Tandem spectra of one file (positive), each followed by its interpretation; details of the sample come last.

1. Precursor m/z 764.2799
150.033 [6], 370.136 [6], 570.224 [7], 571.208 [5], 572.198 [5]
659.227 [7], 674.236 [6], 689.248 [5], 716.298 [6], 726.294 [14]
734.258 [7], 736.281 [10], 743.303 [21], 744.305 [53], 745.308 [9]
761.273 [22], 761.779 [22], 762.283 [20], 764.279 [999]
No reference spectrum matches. Formula: undetermined. Neutral losses: CO to 736.281, C2H5NO2 to 689.248. Retention time: 1.3 min.

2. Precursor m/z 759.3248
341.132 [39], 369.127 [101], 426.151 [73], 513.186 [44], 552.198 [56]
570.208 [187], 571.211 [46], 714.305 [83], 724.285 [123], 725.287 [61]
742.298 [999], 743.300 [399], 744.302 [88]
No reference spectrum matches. Ranked ion formulas (unconfirmed): C40H50ClF2N2O8+ (score 0.11, explains 93%); C37H51N4O11S+ (score 0.08, explains 94%). Neutral losses: NH3 to 742.298, H2O + NH3 to 724.285. Retention time: 1.3 min.

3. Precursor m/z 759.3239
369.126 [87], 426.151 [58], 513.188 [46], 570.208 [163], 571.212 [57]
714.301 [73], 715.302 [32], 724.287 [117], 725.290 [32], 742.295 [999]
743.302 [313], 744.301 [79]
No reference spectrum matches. Ranked ion formulas (unconfirmed): C40H47N4O11+ (score 0.22, explains 91%); C38H48N4NaO11+ (score 0.21, explains 94%); C38H46F3N4O9+ (score 0.11, explains 97%). Neutral losses: NH3 to 742.295, H2O + NH3 to 724.287. Retention time: 1.4 min.

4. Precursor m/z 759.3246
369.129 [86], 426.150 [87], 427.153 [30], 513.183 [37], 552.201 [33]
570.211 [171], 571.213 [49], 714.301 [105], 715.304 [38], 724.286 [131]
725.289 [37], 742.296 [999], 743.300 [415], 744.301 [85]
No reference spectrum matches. Ranked ion formulas (unconfirmed): C38H46F3N4O9+ (score 0.11, explains 100%); C38H48N4NaO11+ (score 0.09, explains 100%). Neutral losses: NH3 to 742.296, H2O + NH3 to 724.286, CH3NO to 714.301. Retention time: 1.4 min.

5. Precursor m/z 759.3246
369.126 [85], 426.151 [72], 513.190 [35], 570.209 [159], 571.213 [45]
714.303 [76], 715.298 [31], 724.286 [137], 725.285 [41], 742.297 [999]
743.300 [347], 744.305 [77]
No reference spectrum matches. Formula: undetermined. Neutral losses: NH3 to 742.297, H2O + NH3 to 724.286. Retention time: 1.4 min.

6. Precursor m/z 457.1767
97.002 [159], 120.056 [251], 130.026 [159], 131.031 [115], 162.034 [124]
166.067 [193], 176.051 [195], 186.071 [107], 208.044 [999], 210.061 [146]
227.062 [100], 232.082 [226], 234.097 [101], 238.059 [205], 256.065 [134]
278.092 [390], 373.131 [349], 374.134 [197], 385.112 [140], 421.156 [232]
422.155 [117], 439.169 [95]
Likely calcium adduct ion: CaC15H35N3O8S+. Retention time: 1.5 min.

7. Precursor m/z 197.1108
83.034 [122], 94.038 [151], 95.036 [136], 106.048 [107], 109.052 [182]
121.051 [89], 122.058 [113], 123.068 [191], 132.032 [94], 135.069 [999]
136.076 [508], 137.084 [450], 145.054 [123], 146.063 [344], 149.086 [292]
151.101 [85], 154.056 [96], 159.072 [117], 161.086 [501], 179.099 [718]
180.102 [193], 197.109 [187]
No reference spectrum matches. Formula: undetermined. Neutral losses: H2O to 179.099, C3H9NO2 to 106.048. Retention time: 1.5 min.

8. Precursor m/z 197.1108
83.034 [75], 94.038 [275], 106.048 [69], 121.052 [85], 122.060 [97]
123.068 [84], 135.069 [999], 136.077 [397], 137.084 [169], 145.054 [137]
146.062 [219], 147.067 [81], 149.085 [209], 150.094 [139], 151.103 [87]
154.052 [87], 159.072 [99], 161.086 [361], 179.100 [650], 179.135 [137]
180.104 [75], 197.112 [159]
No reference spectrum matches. Formula: undetermined. Neutral losses: H2O to 179.100. Retention time: 1.5 min.

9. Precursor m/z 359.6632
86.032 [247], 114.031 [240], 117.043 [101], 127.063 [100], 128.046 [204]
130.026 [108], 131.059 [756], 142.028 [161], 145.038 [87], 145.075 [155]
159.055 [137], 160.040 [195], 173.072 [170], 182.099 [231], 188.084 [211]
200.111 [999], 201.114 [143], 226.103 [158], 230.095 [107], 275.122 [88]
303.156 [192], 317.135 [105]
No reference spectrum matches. Formula: undetermined. Low-mass fragments fit 145.075 C9H9N2+. Retention time: 1.6 min.

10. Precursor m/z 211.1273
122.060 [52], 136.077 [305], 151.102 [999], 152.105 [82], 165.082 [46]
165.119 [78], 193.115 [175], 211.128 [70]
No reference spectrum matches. Formula: undetermined. Neutral losses: H2O to 193.115. Retention time: 1.6 min.

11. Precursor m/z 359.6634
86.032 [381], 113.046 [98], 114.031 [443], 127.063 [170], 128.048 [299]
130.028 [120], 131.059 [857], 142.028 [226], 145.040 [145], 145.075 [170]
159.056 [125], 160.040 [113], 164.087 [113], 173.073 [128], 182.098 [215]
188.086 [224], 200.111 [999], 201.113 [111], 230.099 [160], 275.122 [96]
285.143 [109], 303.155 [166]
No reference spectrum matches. Formula: undetermined. Low-mass fragments fit 145.075 C9H9N2+. Retention time: 1.6 min.

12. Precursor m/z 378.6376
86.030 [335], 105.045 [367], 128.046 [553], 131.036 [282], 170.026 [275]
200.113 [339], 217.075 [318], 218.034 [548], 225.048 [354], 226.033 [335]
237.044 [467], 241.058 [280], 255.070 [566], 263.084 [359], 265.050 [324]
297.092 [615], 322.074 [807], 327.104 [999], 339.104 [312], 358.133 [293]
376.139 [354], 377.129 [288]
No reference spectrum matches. Formula: undetermined. Low-mass fragments fit 105.045 C6H5N2+. Retention time: 1.7 min.

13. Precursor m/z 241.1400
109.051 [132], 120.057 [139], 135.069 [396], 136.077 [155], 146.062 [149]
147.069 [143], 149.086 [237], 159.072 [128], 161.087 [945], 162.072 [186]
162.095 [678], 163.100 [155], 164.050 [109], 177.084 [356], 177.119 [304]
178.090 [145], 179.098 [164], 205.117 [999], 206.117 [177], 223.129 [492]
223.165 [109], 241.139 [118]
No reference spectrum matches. Formula: undetermined. Neutral losses: H2O to 223.129. Retention time: 1.7 min.

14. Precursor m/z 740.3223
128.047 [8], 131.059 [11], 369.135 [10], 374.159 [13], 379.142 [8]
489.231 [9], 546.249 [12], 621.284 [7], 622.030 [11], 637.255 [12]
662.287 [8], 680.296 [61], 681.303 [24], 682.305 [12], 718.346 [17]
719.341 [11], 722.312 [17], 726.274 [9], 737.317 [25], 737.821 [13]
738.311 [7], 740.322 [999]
Tentative composition C44H47NNaO8+. Retention time: 1.7 min.
Annotated peaks: m/z 128.047 C7H7NNa+ | m/z 369.135 C21H21O6+ | m/z 379.142 C22H21NO5+• | m/z 680.296 C42H43NNaO6+ loss of C2H4O2 | m/z 681.303 C42H44NNaO6+• | m/z 722.312 C44H45NNaO7+ loss of H2O | m/z 740.322 precursor

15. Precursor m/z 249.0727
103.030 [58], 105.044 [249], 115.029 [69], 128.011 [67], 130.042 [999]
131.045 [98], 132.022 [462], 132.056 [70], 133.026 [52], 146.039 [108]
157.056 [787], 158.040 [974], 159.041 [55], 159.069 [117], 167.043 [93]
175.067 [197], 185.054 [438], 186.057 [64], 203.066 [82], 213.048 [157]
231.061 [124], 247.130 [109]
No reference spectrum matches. Ranked ion formulas (unconfirmed): C9H17N2O2S2+ (score 0.10, explains 55%). Neutral losses: H2O to 231.061. Low-mass fragments fit 105.044 C6H5N2+. Retention time: 1.7 min.

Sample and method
Source given for the study: Several mushrooms species
Instrument: impact HD
Material: mushroom fruiting body tissue
Extract: methanol
Setting: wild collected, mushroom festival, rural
Title: Mount Pisgah Mushrooms 2019 Samples
Repository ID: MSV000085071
